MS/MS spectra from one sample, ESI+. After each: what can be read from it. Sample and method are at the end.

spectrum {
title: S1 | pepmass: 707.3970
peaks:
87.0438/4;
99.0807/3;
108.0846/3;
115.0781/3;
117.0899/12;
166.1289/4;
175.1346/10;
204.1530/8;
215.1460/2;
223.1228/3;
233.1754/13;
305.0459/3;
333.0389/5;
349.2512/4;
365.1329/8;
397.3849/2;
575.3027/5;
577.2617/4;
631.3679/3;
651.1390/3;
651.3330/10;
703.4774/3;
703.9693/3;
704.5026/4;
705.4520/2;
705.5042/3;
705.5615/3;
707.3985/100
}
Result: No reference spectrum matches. No confident formula. Mass differences fit C4H8 to 651.3330. Low-mass fragments fit 99.0807 C6H11O+, 87.0438 C4H7O2+. Eluted at 8.3 min.

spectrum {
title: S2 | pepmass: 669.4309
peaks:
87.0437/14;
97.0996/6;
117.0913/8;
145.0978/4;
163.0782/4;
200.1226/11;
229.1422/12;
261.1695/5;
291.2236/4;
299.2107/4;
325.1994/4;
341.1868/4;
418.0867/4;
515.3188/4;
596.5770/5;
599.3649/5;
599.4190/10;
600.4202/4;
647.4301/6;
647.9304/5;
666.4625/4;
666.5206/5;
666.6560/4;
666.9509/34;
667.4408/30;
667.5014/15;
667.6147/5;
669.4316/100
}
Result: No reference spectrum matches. No confident formula. Low-mass fragments fit 117.0913 C6H13O2+, 87.0437 C4H7O2+. Eluted at 8.3 min.

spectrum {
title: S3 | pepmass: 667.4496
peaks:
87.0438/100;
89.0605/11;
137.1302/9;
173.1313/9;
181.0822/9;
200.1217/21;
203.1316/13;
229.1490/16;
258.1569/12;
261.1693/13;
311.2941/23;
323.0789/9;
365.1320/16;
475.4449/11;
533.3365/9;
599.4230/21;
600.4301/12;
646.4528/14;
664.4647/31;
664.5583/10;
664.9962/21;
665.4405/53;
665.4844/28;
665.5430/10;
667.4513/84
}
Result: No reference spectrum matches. No confident formula. Low-mass fragments fit 173.1313 C13H17+, 87.0438 C4H7O2+. Eluted at 8.3 min.

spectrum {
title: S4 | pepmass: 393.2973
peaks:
83.0474/2;
83.0831/2;
89.0622/2;
111.1196/2;
113.1317/3;
121.0268/3;
125.1313/2;
133.1023/4;
145.1060/4;
147.1151/6;
149.0230/100 C8H5O3+;
149.1327/3;
150.0259/13;
151.0295/3;
151.1559/2;
153.1653/2;
161.1295/2;
162.1421/2;
167.0335/20 C8H7O4+;
168.0378/3;
185.1288/4;
279.1576/3;
281.1743/3;
327.2999/3;
348.3681/2;
377.2839/3;
391.3314/3;
393.2993/53 C24H41O4+ (precursor)
}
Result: Tentative composition C24H41O4+. A better scan would help confirm this. Eluted at 8.3 min.

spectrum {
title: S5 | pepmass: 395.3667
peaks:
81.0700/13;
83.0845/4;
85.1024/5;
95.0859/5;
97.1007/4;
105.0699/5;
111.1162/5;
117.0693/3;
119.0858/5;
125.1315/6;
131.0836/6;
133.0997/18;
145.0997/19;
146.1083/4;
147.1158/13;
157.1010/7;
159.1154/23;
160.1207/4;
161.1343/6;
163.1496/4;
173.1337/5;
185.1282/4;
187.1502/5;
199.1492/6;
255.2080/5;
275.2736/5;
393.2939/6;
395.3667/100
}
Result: Tentative composition C29H47+. Eluted at 8.3 min.

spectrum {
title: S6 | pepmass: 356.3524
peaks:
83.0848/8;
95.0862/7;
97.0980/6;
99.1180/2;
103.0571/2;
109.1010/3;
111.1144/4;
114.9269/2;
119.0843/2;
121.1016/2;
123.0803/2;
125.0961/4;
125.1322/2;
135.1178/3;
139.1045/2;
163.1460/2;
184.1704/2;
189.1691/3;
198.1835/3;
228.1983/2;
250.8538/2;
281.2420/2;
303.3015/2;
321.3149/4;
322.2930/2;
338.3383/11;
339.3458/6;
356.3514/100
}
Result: Composition C22H46NO2+; not identified further. Eluted at 8.4 min.

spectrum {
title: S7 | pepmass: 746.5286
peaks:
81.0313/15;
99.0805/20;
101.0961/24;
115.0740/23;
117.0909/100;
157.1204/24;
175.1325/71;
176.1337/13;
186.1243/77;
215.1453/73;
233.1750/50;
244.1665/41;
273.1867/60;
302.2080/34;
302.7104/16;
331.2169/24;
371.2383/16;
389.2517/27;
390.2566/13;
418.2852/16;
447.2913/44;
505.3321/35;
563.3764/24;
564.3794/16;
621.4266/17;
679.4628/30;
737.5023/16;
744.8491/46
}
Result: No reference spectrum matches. No confident formula. Low-mass fragments fit 117.0909 C6H13O2+, 101.0961 C6H13O+, 99.0805 C6H11O+. Eluted at 8.4 min.

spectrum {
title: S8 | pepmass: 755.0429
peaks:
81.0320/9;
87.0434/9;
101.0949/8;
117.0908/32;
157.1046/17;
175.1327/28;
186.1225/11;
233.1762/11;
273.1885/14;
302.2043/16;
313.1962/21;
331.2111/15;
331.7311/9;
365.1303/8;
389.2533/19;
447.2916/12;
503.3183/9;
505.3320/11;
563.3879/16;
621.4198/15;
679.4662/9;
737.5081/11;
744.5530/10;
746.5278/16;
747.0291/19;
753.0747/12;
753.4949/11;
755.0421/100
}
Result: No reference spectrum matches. No confident formula. Low-mass fragments fit 117.0908 C6H13O2+, 87.0434 C4H7O2+. Eluted at 8.4 min.

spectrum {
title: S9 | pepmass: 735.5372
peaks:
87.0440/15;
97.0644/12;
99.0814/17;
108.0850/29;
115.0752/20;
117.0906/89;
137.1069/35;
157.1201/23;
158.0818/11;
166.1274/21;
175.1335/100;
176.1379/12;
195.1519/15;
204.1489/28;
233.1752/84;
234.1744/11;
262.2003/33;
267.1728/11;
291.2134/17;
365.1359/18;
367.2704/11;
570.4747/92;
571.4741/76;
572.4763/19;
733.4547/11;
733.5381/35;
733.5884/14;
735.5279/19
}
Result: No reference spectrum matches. No confident formula. Low-mass fragments fit 137.1069 C8H13N2+, 115.0752 C6H11O2+, 87.0440 C4H7O2+. Eluted at 8.4 min.

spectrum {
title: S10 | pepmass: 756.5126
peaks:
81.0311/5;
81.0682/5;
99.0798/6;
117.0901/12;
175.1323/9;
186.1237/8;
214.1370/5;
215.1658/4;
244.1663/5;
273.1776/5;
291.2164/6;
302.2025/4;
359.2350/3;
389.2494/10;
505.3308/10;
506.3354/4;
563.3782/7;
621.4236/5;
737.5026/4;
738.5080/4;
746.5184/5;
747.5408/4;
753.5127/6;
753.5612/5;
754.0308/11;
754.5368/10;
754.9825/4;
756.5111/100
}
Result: Tentative composition C41H75NO9P+. A better scan would help confirm this. Eluted at 8.5 min.

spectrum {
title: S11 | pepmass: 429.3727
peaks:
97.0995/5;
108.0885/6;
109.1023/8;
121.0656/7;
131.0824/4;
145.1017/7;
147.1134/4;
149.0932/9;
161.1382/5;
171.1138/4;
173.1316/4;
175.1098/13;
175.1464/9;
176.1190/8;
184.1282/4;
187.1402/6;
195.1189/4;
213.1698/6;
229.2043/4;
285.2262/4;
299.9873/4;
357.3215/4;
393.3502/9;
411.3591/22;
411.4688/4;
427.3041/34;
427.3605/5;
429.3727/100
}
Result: Tentative composition C29H49O2+. Eluted at 8.5 min.

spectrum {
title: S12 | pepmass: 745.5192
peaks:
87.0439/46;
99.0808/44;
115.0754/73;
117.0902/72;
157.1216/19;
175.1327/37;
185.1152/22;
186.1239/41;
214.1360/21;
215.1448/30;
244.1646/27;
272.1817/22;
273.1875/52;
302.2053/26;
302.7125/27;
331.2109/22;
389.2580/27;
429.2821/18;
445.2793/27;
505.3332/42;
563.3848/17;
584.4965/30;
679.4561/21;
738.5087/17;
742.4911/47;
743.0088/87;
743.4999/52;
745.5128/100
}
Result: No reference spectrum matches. No confident formula. Low-mass fragments fit 115.0754 C6H11O2+, 99.0808 C6H11O+, 87.0439 C4H7O2+. Eluted at 8.5 min.

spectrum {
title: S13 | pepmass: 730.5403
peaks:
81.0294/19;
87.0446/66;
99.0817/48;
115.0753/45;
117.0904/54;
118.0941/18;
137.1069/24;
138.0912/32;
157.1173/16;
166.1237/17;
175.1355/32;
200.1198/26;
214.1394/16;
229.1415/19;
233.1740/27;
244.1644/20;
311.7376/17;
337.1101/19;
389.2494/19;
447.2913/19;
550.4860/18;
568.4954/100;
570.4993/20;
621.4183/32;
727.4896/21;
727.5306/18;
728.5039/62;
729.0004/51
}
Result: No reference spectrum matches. No confident formula. Low-mass fragments fit 138.0912 C8H12NO+, 137.1069 C8H13N2+, 115.0753 C6H11O2+, 87.0446 C4H7O2+. Eluted at 8.5 min.

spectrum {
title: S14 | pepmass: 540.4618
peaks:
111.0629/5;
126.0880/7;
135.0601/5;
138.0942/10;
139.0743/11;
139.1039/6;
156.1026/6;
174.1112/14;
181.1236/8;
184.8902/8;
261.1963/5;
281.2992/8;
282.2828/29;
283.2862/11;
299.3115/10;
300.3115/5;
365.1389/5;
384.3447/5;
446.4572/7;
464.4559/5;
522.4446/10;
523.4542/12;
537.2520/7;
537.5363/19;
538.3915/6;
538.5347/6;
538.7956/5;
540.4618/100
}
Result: Tentative composition C32H62NO5+. A better scan would help confirm this. Eluted at 8.5 min.

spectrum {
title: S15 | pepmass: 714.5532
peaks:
80.0619/6;
101.0702/8;
115.0775/11;
117.0910/8 C6H13O2+;
233.2323/9;
234.2297/7;
250.2496/12;
262.2524/100 C18H32N+;
263.2600/25;
272.2666/8;
280.2626/28 C18H34NO+;
342.2087/6;
352.1276/9;
504.4803/7;
516.4719/12;
531.3911/7;
534.4929/48;
671.5261/11;
672.5110/10;
694.6717/7;
696.4729/9;
696.5400/37 C40H74NO8+;
697.5379/22;
698.5690/6;
700.9498/6;
710.6422/7;
712.5607/10;
712.6461/8
}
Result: Likely the lipid HexCer 34:2;O3 (C40H75NO9, [M+H]+). Eluted at 8.5 min.

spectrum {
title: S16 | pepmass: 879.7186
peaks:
253.2731/3;
264.2706/17;
282.2756/5;
327.1584/3;
337.0993/4;
351.3005/3;
365.1392/3;
429.3632/4;
451.2777/5;
451.3545/100;
452.3550/31;
453.3607/5;
469.3629/32 C29H50NaO3+;
471.3857/6;
489.3636/3;
518.5034/6;
519.0472/3;
533.3759/7;
534.3637/3;
534.3833/4;
535.3943/4;
536.5031/9;
860.6292/3;
876.5586/4;
876.6857/3;
877.4487/6;
877.5402/6;
879.7109/11 C58H96NaO4+ (precursor)
}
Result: Tentative composition C58H96NaO4+. Eluted at 8.5 min.

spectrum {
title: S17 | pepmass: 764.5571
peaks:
87.0429/23 C4H7O2+;
99.0809/25 C6H11O+;
101.0714/12;
101.0954/17 C6H13O+;
115.0738/24;
117.0914/100 C6H13O2+;
137.1062/17;
146.1085/15;
166.1290/12;
173.1166/10 C9H17O3+;
175.1329/76 C9H19O3+;
203.1814/10;
204.1537/29;
233.1761/100 C15H23NO+•;
234.1784/9;
260.2382/20;
262.1966/18;
291.2173/28;
337.1053/11;
338.1061/8;
349.2654/16;
365.1238/12;
367.2663/10;
571.5158/8;
750.5972/16;
761.4512/9;
761.5298/8;
761.5555/10
}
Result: A weak lead: PC O-36:6, C44H78NO7P, [M+H]+. A better scan would help confirm this. Eluted at 8.5 min.

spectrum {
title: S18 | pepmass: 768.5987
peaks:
81.0704/11 C6H9+;
87.0438/11 C4H7O2+;
99.0823/14;
101.0960/26 C6H13O+;
115.0762/47;
117.0905/66 C6H13O2+;
137.1074/13;
146.1081/11 C11H14+•;
157.1200/14;
175.1328/100 C9H19O3+;
204.1523/23;
213.0113/10;
233.1760/47 C15H23NO+•;
260.2348/37;
261.2516/17;
262.1996/35 C13H28NO4+;
291.2175/32 C18H29NO2+•;
328.7541/11;
337.1075/19;
378.7871/10;
570.5226/14 C38H68NO2+;
588.5305/19;
589.5621/10;
750.5872/45 C44H80NO8+;
764.5325/12;
765.4622/20;
765.5386/30;
766.5380/10
}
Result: A weak lead: HexCer 38:3;O3, C44H81NO9, [M+H]+. A better scan would help confirm this. Eluted at 8.6 min.

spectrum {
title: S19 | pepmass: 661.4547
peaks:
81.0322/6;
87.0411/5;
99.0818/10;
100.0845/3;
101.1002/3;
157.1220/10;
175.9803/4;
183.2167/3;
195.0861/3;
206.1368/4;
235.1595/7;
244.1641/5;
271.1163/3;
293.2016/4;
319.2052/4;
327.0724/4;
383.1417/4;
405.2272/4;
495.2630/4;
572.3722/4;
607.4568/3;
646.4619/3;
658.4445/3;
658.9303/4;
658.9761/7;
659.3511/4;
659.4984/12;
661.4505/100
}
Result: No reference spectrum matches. No confident formula. Low-mass fragments fit 157.1220 C9H17O2+. Eluted at 8.6 min.

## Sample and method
Organism or sample type: Homo sapiens
MS platform: maXis
Material: feces
Data set: Danone fermentation study
